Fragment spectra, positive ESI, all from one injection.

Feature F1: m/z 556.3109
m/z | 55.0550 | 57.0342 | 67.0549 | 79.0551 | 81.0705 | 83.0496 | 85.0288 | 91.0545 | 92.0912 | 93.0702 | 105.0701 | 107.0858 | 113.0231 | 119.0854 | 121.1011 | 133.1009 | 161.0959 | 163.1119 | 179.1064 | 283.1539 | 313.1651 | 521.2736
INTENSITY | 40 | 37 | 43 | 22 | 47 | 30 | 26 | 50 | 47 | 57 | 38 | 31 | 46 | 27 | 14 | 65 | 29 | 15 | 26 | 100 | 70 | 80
annotation | C4H7+ | C3H5O+ | C5H7+ | C6H7+ | C6H9+ | C5H7O+ | C4H5O2+ | C7H7+ | - | C7H9+ | C8H9+ | C8H11+ | C5H5O3+ | C9H11+ | C9H13+ | C10H13+ | C11H13O+ | C11H15O+ | C11H15O2+ | C15H23O5+ | C16H25O6+ | C28H41O9+ loss of H2O + NH3
Interpretation: Ion formula probably C28H46NO10+. CE 27.5.

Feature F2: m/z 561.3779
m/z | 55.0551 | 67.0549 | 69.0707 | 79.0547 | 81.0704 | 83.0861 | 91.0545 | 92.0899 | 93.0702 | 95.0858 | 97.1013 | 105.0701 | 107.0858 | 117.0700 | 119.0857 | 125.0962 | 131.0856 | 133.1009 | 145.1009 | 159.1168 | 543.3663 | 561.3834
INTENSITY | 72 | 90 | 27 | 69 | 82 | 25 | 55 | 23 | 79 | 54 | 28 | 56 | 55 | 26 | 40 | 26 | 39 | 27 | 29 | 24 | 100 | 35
annotation | C4H7+ | C5H7+ | C5H9+ | C6H7+ | C6H9+ | C6H11+ | C7H7+ | - | C7H9+ | C7H11+ | C7H13+ | C8H9+ | C8H11+ | C9H9+ | C9H11+ | C8H13O+ | C10H11+ | C10H13+ | C11H13+ | C12H15+ | - | C33H53O7+ precursor
Interpretation: Likely formula C33H52O7 ([M+H]+, ion C33H53O7+). CE 27.5.

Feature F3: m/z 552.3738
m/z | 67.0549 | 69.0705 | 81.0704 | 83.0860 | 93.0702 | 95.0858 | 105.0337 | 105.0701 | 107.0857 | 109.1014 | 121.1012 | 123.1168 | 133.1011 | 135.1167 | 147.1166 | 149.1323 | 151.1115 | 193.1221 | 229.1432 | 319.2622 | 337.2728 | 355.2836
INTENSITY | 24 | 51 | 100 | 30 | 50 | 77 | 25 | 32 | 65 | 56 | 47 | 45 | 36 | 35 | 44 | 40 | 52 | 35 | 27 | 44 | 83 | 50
annotation | C5H7+ | C5H9+ | C6H9+ | C6H11+ | C7H9+ | C7H11+ | C7H5O+ | C8H9+ | C8H11+ | C8H13+ | C9H13+ | C9H15+ | C10H13+ | C10H15+ | C11H15+ | C11H17+ | C10H15O+ | C12H17O2+ | C12H21O4+ | C19H33N3O+• | - | -
Interpretation: Ion formula probably C28H50N5O6+. The call may need more than this one scan. CE 27.5.
Possible structures for C28H49N5O6 [M+H]+ (probability): CC(C)CC(N)C(=O)N1CCCC1C(=O)NC(CC(C)C)C(=O)N1CCCC1C(=O)NC(CC(C)C)C(=O)O (18%); CCC(C)C(N)C(=O)N1CCCC1C(=O)NC(C(=O)N1CCCC1C(=O)NC(C(=O)O)C(C)CC)C(C)CC (in silico) (6%); something else (76%)

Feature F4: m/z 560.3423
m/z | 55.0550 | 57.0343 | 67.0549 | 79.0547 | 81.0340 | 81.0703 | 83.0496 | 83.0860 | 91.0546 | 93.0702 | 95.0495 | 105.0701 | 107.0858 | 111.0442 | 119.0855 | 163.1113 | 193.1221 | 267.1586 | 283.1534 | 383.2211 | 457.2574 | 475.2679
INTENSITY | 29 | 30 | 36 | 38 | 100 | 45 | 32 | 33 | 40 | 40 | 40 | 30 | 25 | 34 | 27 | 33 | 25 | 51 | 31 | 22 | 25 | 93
annotation | C4H7+ | C3H5O+ | C5H7+ | C6H7+ | C5H5O+ | C6H9+ | C5H7O+ | C6H11+ | C7H7+ | C7H9+ | C6H7O+ | C8H9+ | C8H11+ | C6H7O2+ | C9H11+ | C11H15O+ | C12H17O2+ | C15H23O4+ | C15H23O5+ | - | C27H37O6+ | C27H39O7+ loss of CH11NO3
Interpretation: Likely formula C28H46O10 ([M+NH4]+, ion C28H50NO10+). CE 27.5.

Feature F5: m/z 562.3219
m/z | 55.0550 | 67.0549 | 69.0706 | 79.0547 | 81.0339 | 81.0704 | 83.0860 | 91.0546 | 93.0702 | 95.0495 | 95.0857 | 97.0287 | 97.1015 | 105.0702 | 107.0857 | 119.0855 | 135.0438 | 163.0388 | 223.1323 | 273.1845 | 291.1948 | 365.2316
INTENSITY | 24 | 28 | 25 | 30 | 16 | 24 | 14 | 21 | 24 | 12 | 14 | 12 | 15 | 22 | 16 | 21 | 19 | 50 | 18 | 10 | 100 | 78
annotation | C4H7+ | C5H7+ | C5H9+ | C6H7+ | C5H5O+ | C6H9+ | C6H11+ | C7H7+ | C7H9+ | C6H7O+ | C7H11+ | C5H5O2+ | C7H13+ | C8H9+ | C8H11+ | C9H11+ | C8H7O2+ | C9H7O3+ | C13H19O3+ | C18H25O2+ | C18H27O3+ | C21H33O5+
Interpretation: Likely formula C27H44O11 ([M+NH4]+, ion C27H48NO11+). CE 27.5.

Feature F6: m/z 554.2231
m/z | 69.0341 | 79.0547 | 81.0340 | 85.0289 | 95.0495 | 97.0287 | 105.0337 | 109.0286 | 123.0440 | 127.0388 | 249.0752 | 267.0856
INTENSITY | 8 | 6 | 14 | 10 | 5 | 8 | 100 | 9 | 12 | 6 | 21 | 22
annotation | C4H5O+ | C6H7+ | C5H5O+ | C4H5O2+ | C6H7O+ | C5H5O2+ | C7H5O+ | C6H5O2+ | C7H7O2+ | C6H7O3+ | C13H13O5+ | C13H15O6+
Interpretation: [M+NH4]+ of C26H32O12; a weak lead is O=C(OCC1OC(OCC2OC(OCc3ccccc3)C(O)C(O)C2O)C(O)C(O)C1O)c1ccccc1 or something close to it. Likely class: Organooxygen compounds. CE 27.5.
Possible structures for C26H32O12 [M+NH4]+ (probability): O=C(OCC1OC(OCC2OC(OCc3ccccc3)C(O)C(O)C2O)C(O)C(O)C1O)c1ccccc1 (21%); something else (79%)

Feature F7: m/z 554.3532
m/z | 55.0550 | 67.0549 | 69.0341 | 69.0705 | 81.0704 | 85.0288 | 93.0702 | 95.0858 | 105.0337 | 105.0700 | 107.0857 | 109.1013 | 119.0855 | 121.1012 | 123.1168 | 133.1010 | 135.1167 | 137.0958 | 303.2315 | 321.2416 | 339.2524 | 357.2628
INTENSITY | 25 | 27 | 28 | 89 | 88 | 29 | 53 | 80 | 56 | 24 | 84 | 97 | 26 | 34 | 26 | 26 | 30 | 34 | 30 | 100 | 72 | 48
annotation | C4H7+ | C5H7+ | C4H5O+ | C5H9+ | C6H9+ | C4H5O2+ | C7H9+ | C7H11+ | C7H5O+ | C8H9+ | C8H11+ | C8H13+ | C9H11+ | C9H13+ | C9H15+ | C10H13+ | C10H15+ | C9H13O+ | C20H31O2+ | - | - | C20H37O5+
Interpretation: Ion formula probably C26H52NO11+. CE 27.5.

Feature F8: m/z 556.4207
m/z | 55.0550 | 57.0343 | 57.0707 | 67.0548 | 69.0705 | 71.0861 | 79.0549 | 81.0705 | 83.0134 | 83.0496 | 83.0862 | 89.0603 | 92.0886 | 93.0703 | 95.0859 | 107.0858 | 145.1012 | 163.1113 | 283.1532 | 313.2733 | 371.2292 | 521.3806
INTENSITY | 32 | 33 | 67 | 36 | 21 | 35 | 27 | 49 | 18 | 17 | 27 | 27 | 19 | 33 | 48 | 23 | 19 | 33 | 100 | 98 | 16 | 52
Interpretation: Fragments with one fitting formula: 145.1012 C11H13+, 107.0858 C8H11+, 95.0859 C7H11+, 93.0703 C7H9+, 89.0603 C4H9O2+, 83.0862 C6H11+, 83.0496 C5H7O+, 83.0134 C4H3O2+, 81.0705 C6H9+, 79.0549 C6H7+, 71.0861 C5H11+, 69.0705 C5H9+, 67.0548 C5H7+. Often a marker: 89.0603 (polyethylene glycol unit); isomers are possible. CE 27.5.

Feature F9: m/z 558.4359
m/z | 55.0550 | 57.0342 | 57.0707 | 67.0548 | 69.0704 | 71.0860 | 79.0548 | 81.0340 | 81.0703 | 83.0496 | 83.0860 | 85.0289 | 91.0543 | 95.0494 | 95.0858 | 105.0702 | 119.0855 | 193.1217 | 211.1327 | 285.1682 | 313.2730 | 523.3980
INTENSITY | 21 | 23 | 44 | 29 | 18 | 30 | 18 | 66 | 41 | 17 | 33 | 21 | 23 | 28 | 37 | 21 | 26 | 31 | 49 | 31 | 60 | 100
annotation | C4H7+ | C3H5O+ | C4H9+ | C5H7+ | C5H9+ | C5H11+ | C6H7+ | C5H5O+ | C6H9+ | C5H7O+ | C6H11+ | C4H5O2+ | C7H7+ | C6H7O+ | C7H11+ | C8H9+ | C9H11+ | C12H17O2+ | C12H19O3+ | - | C19H37O3+ | C31H55O6+ loss of H2O + NH3
Interpretation: Ion formula probably C31H60NO7+. CE 27.5.

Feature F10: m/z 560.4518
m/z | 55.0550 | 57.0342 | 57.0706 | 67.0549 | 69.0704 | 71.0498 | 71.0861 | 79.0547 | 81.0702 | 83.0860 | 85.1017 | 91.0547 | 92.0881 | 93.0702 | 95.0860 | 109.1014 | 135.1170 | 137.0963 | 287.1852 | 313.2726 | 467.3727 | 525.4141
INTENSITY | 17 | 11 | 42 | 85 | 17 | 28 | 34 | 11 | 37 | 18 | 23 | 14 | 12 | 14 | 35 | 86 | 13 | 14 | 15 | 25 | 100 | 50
annotation | C4H7+ | C3H5O+ | C4H9+ | C5H7+ | C5H9+ | C4H7O+ | C5H11+ | C6H7+ | C6H9+ | C6H11+ | C6H13+ | C7H7+ | - | C7H9+ | C7H11+ | C8H13+ | C10H15+ | C9H13O+ | C15H27O5+ | - | C28H51O5+ loss of C3H11NO2 | C31H57O6+ loss of H2O + NH3
Interpretation: Ion formula probably C31H62NO7+. CE 27.5.

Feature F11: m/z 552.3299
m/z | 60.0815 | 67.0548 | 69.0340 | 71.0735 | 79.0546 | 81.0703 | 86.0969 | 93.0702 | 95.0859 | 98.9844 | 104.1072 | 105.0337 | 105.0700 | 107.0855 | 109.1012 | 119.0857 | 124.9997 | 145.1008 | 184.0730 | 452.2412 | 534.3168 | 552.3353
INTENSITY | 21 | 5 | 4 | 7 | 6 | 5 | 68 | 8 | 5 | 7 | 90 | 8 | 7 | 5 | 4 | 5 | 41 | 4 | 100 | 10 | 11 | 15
annotation | C3H10N+ | C5H7+ | - | - | C6H7+ | C6H9+ | C5H12N+ | C7H9+ | C7H11+ | H4O4P+ | C5H14NO+ | C7H5O+ | C8H9+ | C8H11+ | - | C9H11+ | C2H6O4P+ | - | C5H15NO4P+ | C20H39NO8P+ | - | C26H51NO9P+ precursor
Interpretation: Tentatively the lipid LPC 18:2;O2 (C26H50NO9P, [M+H]+). CE 27.5.

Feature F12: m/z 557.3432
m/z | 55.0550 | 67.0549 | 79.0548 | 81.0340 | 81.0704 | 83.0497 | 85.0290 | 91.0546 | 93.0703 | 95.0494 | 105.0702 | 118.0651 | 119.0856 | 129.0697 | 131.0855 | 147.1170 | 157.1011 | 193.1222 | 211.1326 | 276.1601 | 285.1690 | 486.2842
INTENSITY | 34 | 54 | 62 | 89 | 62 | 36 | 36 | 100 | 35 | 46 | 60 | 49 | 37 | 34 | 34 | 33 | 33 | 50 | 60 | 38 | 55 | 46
annotation | C4H7+ | C5H7+ | C6H7+ | C5H5O+ | C6H9+ | C5H7O+ | C4H5O2+ | C7H7+ | C7H9+ | C6H7O+ | C8H9+ | C8H8N+ | C9H11+ | C10H9+ | C10H11+ | C11H15+ | C12H13+ | C12H17O2+ | C12H19O3+ | C16H22NO3+ | C15H25O5+ | C28H40NO6+ loss of H9NO3
Interpretation: Ion formula probably C28H49N2O9+. CE 27.5.

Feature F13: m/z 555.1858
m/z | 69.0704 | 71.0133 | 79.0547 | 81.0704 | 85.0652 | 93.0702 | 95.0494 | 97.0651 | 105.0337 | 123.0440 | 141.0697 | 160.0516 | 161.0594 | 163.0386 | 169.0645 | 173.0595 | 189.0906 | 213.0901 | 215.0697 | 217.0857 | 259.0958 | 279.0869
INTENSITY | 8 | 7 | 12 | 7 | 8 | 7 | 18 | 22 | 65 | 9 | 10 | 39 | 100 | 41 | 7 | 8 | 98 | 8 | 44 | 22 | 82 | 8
annotation | C5H9+ | C3H3O2+ | C6H7+ | C6H9+ | C5H9O+ | C7H9+ | C6H7O+ | C6H9O+ | C7H5O+ | C7H7O2+ | C11H9+ | C10H8O2+• | C10H9O2+ | C9H7O3+ | C12H9O+ | C11H9O2+ | C12H13O2+ | - | C13H11O3+ | C13H13O3+ | C15H15O4+ | C14H15O6+
Interpretation: Ion formula probably C29H31O11+. CE 27.5.

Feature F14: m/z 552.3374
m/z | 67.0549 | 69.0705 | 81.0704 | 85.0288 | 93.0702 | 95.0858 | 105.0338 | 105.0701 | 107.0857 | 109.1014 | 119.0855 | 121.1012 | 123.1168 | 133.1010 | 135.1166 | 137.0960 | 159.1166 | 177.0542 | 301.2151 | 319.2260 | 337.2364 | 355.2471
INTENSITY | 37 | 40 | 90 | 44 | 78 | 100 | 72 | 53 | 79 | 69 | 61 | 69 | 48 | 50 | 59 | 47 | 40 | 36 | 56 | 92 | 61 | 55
annotation | C5H7+ | C5H9+ | C6H9+ | C4H5O2+ | C7H9+ | C7H11+ | C7H5O+ | C8H9+ | C8H11+ | C8H13+ | C9H11+ | C9H13+ | C9H15+ | C10H13+ | C10H15+ | C9H13O+ | C12H15+ | C10H9O3+ | - | - | - | C20H35O5+
Interpretation: Likely formula C26H46O11 ([M+NH4]+, ion C26H50NO11+). CE 27.5.

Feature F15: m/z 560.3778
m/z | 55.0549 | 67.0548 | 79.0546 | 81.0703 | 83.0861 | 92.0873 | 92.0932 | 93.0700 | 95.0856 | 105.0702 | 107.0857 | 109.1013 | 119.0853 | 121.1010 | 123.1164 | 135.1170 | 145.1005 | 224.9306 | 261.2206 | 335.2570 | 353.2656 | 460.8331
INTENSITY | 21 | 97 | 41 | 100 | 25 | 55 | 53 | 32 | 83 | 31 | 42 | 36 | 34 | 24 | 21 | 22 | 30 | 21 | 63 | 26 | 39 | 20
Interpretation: Fragments with one fitting formula: 135.1170 C10H15+, 123.1164 C9H15+, 121.1010 C9H13+, 119.0853 C9H11+, 109.1013 C8H13+, 107.0857 C8H11+, 105.0702 C8H9+, 95.0856 C7H11+, 93.0700 C7H9+, 83.0861 C6H11+, 81.0703 C6H9+, 79.0546 C6H7+, 67.0548 C5H7+, 55.0549 C4H7+. CE 27.5.

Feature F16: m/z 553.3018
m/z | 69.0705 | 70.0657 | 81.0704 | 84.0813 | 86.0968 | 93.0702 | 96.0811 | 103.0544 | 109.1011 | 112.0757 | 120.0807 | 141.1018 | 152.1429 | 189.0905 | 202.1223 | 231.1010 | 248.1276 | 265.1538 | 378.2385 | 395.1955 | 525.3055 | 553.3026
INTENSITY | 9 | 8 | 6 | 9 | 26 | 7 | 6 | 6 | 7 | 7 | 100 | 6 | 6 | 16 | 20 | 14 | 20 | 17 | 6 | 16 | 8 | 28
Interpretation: Formula candidates: C30H41N4O6+ 0.10. Fragments with one fitting formula: 152.1429 C10H18N+, 120.0807 C8H10N+, 112.0757 C6H10NO+, 109.1011 C8H13+, 103.0544 C8H7+, 96.0811 C6H10N+, 93.0702 C7H9+, 86.0968 C5H12N+, 84.0813 C5H10N+, 81.0704 C6H9+, 70.0657 C4H8N+, 69.0705 C5H9+. Often a marker: 120.0807 (phenylalanine immonium), 86.0968 (leucine or isoleucine immonium); isomers are possible. CE 27.5.

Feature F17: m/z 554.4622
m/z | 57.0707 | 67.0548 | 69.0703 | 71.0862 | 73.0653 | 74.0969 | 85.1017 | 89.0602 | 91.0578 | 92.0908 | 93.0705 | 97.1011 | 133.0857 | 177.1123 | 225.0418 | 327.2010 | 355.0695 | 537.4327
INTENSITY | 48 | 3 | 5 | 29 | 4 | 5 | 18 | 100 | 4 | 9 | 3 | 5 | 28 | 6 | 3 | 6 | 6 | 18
annotation | C4H9+ | - | C5H9+ | C5H11+ | C4H9O+ | - | C6H13+ | - | - | - | - | C7H13+ | - | - | - | C14H31O8+ | - | -
Interpretation: [M+NH4]+ of C29H60O8; a weak lead is CCCCCCCCCCCCCCCOCCOCCOCCOCCOCCOCCOCCO or something close to it. Likely class: Organooxygen compounds. CE 27.5.
Possible structures for C29H60O8 [M+NH4]+ (probability): CCCCCCCCCCCCCCCOCCOCCOCCOCCOCCOCCOCCO (63%); something else (37%)

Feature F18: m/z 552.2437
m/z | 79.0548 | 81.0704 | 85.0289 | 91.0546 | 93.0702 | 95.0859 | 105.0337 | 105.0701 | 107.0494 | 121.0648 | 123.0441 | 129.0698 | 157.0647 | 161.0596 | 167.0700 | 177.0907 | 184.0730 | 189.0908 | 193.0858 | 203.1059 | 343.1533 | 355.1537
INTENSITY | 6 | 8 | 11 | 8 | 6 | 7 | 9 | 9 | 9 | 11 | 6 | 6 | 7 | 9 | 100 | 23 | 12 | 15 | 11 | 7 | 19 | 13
annotation | C6H7+ | C6H9+ | C4H5O2+ | C7H7+ | C7H9+ | C7H11+ | C7H5O+ | C8H9+ | C7H7O+ | C8H9O+ | C7H7O2+ | C10H9+ | C11H9O+ | C10H9O2+ | C9H11O3+ | C11H13O2+ | C9H12O4+• | C12H13O2+ | C11H13O3+ | C13H15O2+ | C20H23O5+ | C21H23O5+
Interpretation: Likely formula C27H34O11 ([M+NH4]+, ion C27H38NO11+). CE 27.5.

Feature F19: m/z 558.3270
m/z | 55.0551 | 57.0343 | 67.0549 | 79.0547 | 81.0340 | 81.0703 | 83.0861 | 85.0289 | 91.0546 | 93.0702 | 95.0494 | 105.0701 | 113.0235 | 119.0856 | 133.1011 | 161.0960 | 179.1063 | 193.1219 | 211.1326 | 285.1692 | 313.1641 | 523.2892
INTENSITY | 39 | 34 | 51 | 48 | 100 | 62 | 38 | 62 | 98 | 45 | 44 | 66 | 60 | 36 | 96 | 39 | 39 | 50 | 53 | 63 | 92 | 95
annotation | C4H7+ | C3H5O+ | C5H7+ | C6H7+ | C5H5O+ | C6H9+ | C6H11+ | C4H5O2+ | C7H7+ | C7H9+ | C6H7O+ | C8H9+ | C5H5O3+ | C9H11+ | C10H13+ | C11H13O+ | C11H15O2+ | C12H17O2+ | C12H19O3+ | C15H25O5+ | C16H25O6+ | C28H43O9+ loss of H2O + NH3
Interpretation: Ion formula probably C28H48NO10+. CE 27.5.

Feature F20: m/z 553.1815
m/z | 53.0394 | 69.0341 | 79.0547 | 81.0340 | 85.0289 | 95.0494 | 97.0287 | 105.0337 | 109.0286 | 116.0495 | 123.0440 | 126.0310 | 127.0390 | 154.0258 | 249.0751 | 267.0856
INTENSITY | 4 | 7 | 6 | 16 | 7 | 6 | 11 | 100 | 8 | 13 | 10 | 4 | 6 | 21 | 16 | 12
annotation | - | C4H5O+ | C6H7+ | C5H5O+ | C4H5O2+ | C6H7O+ | C5H5O2+ | C7H5O+ | C6H5O2+ | C8H6N+ | C7H7O2+ | - | C6H7O3+ | C7H6O4+• | C13H13O5+ | C13H15O6+
Interpretation: Ion formula probably C28H29N2O10+. CE 27.5.

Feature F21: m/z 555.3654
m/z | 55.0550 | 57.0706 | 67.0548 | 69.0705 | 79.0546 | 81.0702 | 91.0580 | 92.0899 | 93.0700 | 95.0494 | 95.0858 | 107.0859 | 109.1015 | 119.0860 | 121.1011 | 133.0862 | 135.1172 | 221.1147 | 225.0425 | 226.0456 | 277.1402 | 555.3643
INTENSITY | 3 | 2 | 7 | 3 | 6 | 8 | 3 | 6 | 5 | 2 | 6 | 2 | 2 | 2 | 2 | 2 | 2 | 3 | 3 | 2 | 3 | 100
annotation | C4H7+ | C4H9+ | C5H7+ | C5H9+ | C6H7+ | C6H9+ | - | - | C7H9+ | C6H7O+ | C7H11+ | C8H11+ | C8H13+ | C9H11+ | C9H13+ | - | C10H15+ | C11H18NaO3+ | - | - | - | C32H52NaO6+ precursor
Interpretation: Ion formula probably C32H52NaO6+. CE 27.5.

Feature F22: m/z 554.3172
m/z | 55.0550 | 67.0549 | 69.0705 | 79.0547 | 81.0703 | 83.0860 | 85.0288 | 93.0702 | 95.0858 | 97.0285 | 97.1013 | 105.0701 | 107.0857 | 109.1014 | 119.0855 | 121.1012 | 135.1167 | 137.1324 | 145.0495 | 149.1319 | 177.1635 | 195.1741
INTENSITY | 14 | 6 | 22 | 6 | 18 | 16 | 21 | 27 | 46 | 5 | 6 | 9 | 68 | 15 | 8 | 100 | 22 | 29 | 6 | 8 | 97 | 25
annotation | C4H7+ | C5H7+ | C5H9+ | C6H7+ | C6H9+ | C6H11+ | C4H5O2+ | C7H9+ | C7H11+ | C5H5O2+ | C7H13+ | C8H9+ | C8H11+ | C8H13+ | C9H11+ | C9H13+ | C10H15+ | C10H17+ | C6H9O4+ | C11H17+ | C13H21+ | C13H23O+
Interpretation: [M+NH4]+ of C25H44O12; a weak lead is CC1=C(CCC(C)OC2OC(CO)C(O)C(O)C2O)C(C)(C)CC(OC2OC(CO)C(O)C(O)C2O)C1 or something close to it. CE 27.5.

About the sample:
Species named by the depositors: Prunus persica
MS platform: Q Exactive
Title: Reference metabolome of Prunus persica, several tissues, redundant spectra removed
